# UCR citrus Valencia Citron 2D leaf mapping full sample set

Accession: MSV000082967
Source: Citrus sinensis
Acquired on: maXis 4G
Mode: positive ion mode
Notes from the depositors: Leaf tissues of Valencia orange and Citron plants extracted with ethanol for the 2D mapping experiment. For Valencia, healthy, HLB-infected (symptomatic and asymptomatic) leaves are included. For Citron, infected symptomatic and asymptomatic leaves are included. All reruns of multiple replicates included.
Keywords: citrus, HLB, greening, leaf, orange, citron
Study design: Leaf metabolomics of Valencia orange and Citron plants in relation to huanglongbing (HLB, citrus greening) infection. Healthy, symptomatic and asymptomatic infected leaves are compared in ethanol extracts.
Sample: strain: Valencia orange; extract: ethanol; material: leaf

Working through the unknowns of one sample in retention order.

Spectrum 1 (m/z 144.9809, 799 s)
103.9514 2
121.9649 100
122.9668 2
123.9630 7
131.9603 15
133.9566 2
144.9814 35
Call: Reads as inorganic or metal-containing ion.

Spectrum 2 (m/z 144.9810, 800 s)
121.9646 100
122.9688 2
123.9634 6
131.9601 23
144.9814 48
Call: Reads as inorganic or metal-containing ion.

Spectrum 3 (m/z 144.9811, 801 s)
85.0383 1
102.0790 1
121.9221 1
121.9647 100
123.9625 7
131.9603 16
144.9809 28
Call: Reads as inorganic or metal-containing ion.

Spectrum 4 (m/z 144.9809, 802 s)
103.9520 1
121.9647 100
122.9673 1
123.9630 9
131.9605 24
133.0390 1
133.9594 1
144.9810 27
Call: Reads as inorganic or metal-containing ion.

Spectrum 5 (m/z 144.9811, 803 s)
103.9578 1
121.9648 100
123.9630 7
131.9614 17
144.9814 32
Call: Reads as inorganic or metal-containing ion.

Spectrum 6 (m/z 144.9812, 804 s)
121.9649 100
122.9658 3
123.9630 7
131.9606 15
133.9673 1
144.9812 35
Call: Reads as inorganic or metal-containing ion.

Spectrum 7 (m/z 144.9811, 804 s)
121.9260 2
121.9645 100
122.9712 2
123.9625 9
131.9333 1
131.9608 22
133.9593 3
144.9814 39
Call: Reads as inorganic or metal-containing ion.

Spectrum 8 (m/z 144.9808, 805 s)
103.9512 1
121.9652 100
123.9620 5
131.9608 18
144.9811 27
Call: Reads as inorganic or metal-containing ion.

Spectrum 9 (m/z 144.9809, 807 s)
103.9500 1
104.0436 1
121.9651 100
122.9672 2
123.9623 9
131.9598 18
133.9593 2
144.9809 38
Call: Reads as inorganic or metal-containing ion.

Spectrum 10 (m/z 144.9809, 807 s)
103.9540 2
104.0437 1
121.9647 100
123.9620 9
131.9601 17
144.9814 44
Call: Reads as inorganic or metal-containing ion.

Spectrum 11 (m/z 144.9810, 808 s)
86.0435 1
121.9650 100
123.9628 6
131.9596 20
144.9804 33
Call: Reads as inorganic or metal-containing ion.

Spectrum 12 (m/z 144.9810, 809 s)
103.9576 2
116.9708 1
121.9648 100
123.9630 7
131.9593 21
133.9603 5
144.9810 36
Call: Reads as inorganic or metal-containing ion.

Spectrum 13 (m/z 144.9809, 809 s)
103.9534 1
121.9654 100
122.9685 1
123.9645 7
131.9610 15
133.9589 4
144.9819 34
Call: Reads as inorganic or metal-containing ion.

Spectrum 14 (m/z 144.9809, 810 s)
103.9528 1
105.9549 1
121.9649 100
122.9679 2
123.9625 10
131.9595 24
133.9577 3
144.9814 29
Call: Reads as inorganic or metal-containing ion.

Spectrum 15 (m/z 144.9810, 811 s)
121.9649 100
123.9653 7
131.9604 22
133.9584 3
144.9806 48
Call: Reads as inorganic or metal-containing ion.

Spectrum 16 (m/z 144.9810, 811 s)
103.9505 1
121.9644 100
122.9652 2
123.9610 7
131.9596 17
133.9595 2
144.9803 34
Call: Reads as inorganic or metal-containing ion.

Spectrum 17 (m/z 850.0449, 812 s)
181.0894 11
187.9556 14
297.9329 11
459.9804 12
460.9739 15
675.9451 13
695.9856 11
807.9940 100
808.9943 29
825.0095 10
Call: Neutral losses: C3H6 to 807.9940.

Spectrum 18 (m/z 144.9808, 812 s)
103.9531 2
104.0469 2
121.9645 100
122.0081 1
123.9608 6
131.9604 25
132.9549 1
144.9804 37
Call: Reads as inorganic or metal-containing ion. A better scan would help confirm this.

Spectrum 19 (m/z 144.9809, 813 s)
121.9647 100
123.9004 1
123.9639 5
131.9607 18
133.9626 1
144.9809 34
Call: Reads as inorganic or metal-containing ion.

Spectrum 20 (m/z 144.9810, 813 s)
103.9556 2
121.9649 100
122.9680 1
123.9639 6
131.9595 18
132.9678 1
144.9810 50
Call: Reads as inorganic or metal-containing ion.

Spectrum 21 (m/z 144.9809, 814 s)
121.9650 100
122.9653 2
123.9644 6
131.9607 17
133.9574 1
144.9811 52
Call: Reads as inorganic or metal-containing ion.

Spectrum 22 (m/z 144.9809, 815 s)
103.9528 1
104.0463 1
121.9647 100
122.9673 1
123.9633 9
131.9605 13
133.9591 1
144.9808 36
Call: Reads as inorganic or metal-containing ion.

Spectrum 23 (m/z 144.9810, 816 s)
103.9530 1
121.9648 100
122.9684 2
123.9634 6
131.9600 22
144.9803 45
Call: Reads as inorganic or metal-containing ion.

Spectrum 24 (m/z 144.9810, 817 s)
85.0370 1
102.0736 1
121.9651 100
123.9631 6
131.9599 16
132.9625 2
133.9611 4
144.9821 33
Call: Reads as inorganic or metal-containing ion.

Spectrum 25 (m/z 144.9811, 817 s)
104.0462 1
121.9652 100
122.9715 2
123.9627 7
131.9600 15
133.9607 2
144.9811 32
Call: Reads as inorganic or metal-containing ion.

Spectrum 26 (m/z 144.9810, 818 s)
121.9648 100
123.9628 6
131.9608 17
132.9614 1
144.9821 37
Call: Reads as inorganic or metal-containing ion.

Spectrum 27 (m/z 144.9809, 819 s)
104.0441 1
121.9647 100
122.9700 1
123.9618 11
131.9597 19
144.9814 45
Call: Reads as inorganic or metal-containing ion.

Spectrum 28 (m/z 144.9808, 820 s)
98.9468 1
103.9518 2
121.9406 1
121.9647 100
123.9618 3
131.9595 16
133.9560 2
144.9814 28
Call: Reads as inorganic or metal-containing ion.

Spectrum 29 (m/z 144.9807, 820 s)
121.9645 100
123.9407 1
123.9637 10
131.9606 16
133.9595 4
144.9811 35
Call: Reads as inorganic or metal-containing ion. A better scan would help confirm this.

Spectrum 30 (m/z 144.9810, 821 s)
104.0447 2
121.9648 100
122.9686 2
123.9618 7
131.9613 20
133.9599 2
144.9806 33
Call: Reads as inorganic or metal-containing ion.

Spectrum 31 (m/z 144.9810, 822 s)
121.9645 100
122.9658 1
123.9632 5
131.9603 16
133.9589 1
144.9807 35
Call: Reads as inorganic or metal-containing ion.

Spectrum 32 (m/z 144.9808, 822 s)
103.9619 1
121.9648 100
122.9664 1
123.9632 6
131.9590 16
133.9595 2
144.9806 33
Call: Reads as inorganic or metal-containing ion. A better scan would help confirm this.

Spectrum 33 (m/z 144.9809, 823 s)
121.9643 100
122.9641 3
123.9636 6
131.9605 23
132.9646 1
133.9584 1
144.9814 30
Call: Reads as inorganic or metal-containing ion.

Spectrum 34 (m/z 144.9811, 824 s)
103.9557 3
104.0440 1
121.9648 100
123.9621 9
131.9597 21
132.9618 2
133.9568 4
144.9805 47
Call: Reads as inorganic or metal-containing ion.
